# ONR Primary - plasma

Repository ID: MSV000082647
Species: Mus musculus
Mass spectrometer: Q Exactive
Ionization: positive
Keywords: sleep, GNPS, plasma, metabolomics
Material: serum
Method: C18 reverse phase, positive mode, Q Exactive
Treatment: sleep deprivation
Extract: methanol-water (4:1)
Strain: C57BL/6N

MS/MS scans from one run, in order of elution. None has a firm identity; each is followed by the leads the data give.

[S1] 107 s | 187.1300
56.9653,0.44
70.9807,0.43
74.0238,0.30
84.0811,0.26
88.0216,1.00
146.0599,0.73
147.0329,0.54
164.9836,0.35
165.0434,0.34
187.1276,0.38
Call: No confident match or formula.

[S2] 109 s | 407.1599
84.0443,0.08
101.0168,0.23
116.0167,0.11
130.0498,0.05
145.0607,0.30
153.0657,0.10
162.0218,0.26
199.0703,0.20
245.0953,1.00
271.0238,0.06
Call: Best ion formula, uncertain: C15H27N4O7S+. Estimated probability 0.53.
Peak assignments: m/z 84.0443 C4H6NO+ | m/z 101.0168 C3H5N2S+ | m/z 116.0167 C4H6NOS+ | m/z 130.0498 C5H8NO3+ | m/z 145.0607 C5H9N2O3+ | m/z 153.0657 C7H9N2O2+ | m/z 162.0218 C5H8NO3S+ | m/z 199.0703 C8H11N2O4+ | m/z 245.0953 C10H17N2O3S+ (C5H10N2O4 lost)

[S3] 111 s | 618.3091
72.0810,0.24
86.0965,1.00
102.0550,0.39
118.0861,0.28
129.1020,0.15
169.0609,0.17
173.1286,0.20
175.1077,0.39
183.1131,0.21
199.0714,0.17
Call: Likely formula C25H43N7O11 ([M+H]+, ion C25H44N7O11+). Estimated probability 0.72.
Peak assignments: m/z 72.0810 C4H10N+ | m/z 86.0965 C5H12N+ | m/z 102.0550 C4H8NO2+ | m/z 118.0861 C5H12NO2+ | m/z 129.1020 C6H13N2O+ | m/z 169.0609 C7H9N2O3+ | m/z 173.1286 C8H17N2O2+ | m/z 175.1077 C7H15N2O3+ | m/z 183.1131 C9H15N2O2+ | m/z 199.0714 C8H11N2O4+

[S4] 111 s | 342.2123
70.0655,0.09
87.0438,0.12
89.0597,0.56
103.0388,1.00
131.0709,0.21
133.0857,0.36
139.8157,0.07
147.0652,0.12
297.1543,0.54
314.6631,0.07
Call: [M+NH4]+ of C14H28O8; a weak lead is CCOC(=O)COCCOCCOCCOCCOCCO or something close to it. Estimated probability 0.51.
Peak assignments: m/z 87.0438 C4H7O2+ | m/z 89.0597 C4H9O2+ | m/z 103.0388 C4H7O3+ | m/z 131.0709 C6H11O3+ | m/z 133.0857 C6H13O3+ | m/z 147.0652 C6H11O4+ (C8H21NO4 lost) | m/z 297.1543 C12H25O8+ (C2H7N lost)
Structure candidates for C14H28O8 [M+NH4]+, most likely first: CCOC(=O)COCCOCCOCCOCCOCCO, p=42% | not listed, p=58%

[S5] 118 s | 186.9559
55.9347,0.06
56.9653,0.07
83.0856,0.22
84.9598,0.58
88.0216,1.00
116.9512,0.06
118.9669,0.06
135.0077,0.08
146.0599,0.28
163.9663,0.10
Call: Likely inorganic or metal-containing ion. Estimated probability 0.80.

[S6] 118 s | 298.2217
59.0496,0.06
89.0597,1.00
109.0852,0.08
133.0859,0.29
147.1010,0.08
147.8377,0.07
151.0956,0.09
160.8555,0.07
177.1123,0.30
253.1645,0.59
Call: Best ion formula, uncertain: C13H32NO6+. Estimated probability 0.61.
Peak assignments: m/z 59.0496 C3H7O+ | m/z 89.0597 C4H9O2+ | m/z 133.0859 C6H13O3+ (C7H19NO3 lost) | m/z 147.1010 C7H15O3+ (C6H17NO3 lost) | m/z 151.0956 C6H15O4+ (C7H17NO2 lost) | m/z 253.1645 C11H25O6+ (C2H7N lost)

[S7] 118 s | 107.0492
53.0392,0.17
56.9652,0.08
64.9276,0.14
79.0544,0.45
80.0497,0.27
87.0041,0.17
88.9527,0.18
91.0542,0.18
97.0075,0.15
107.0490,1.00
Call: Ion formula C7H7O+; adduct and structure open.

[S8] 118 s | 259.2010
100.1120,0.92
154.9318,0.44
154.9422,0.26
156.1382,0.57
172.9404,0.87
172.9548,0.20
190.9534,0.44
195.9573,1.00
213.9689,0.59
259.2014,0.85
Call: Best ion formula, uncertain: C13H27N2O3+. Another ion of the same compound would help confirm this. Some main peaks are unassigned, so the spectrum may be mixed.

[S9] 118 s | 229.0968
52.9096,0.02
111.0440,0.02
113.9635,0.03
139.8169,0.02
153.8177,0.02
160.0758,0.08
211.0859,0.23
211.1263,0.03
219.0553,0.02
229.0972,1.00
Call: Ion formula C13H13N2O2+; adduct and structure open. This scan alone may not settle the call. Estimated probability 0.97.
Peak assignments: m/z 111.0440 C6H7O2+ (C7H6N2 lost) | m/z 160.0758 C10H10NO+ (C3H3NO lost) | m/z 211.0859 C13H11N2O+ (H2O lost) | m/z 229.0972 C13H13N2O2+ precursor

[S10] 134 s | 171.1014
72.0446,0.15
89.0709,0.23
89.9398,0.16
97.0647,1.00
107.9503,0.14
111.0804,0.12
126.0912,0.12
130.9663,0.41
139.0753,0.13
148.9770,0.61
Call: Ion formula C9H15O3+; adduct and structure open. This scan alone may not settle the call. Some main peaks are unassigned, so the spectrum may be mixed.

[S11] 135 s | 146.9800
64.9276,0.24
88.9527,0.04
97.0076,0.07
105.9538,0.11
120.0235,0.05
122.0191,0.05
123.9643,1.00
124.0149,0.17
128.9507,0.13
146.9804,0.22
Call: Likely inorganic or metal-containing ion. Estimated probability 0.80.

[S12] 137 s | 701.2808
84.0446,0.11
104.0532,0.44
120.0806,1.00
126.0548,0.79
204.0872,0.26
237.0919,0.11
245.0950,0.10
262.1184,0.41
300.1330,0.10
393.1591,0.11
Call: Fragments with one fitting formula: 126.0548 C6H8NO2+, 120.0806 C8H10N+, 84.0446 C4H6NO+.

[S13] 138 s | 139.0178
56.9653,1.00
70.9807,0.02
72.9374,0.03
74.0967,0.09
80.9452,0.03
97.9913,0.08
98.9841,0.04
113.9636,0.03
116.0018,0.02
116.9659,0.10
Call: Likely inorganic or metal-containing ion. Estimated probability 0.80.

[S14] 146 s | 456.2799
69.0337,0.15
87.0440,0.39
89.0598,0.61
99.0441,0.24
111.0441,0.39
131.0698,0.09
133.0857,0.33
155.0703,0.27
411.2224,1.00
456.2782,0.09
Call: Ranked ion formulas (unconfirmed): C20H42NO10+, score 0.77. If C20H42NO10+: fragment formulas: 411.2224 C18H35O10+, 155.0703 C8H11O3+, 133.0857 C6H13O3+, 131.0698 C6H11O3+, 111.0441 C6H7O2+, 99.0441 C5H7O2+, 89.0598 C4H9O2+, 87.0440 C4H7O2+, 69.0337 C4H5O+. Neutral losses: C2H7N to 411.2224.

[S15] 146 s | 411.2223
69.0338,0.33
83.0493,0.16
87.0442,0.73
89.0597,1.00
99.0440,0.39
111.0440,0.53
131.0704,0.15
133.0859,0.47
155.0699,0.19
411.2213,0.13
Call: Likely formula C18H34O10 ([M+H]+, ion C18H35O10+). Estimated probability 0.88.
Peak assignments: m/z 69.0338 C4H5O+ | m/z 83.0493 C5H7O+ | m/z 87.0442 C4H7O2+ | m/z 89.0597 C4H9O2+ | m/z 99.0440 C5H7O2+ | m/z 111.0440 C6H7O2+ | m/z 131.0704 C6H11O3+ | m/z 133.0859 C6H13O3+ | m/z 155.0699 C8H11O3+ | m/z 411.2213 C18H35O10+ precursor
Structure candidates for C18H34O10 [M+H]+, most likely first: OCCOCCOCCOC1COC2C(OCCOCCOCCO)COC12 (in silico), p=10% | not listed, p=90%
